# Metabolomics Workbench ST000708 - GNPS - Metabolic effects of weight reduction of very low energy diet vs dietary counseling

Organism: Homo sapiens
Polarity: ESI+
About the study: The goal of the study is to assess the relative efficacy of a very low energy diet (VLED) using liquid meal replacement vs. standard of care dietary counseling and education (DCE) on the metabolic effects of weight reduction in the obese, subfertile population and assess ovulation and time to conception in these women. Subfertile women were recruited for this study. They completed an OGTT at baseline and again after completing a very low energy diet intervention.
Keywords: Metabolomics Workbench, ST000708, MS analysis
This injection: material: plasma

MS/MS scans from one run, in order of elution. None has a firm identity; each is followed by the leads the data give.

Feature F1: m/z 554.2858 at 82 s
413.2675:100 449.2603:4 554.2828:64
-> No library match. Ranked ion formulas (unconfirmed): C25H45N3NaO7S+ (score 0.12, explains 68%). Precursor loses C2H8NO4P to 413.2675.

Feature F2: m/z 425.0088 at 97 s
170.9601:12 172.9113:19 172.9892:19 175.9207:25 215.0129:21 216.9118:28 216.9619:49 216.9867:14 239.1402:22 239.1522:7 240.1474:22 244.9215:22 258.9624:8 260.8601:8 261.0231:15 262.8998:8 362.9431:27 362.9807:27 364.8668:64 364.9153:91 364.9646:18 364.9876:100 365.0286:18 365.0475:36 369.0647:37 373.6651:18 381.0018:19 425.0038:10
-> Reads as inorganic or metal-containing ion.

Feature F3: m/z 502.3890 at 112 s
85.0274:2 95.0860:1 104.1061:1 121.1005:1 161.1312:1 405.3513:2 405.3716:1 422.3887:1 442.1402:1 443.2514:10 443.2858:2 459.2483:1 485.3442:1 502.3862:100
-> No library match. No formula scored well. Fragments with one fitting formula: 121.1005 C9H13+, 104.1061 C5H14NO+, 95.0860 C7H11+, 85.0274 C4H5O2+.
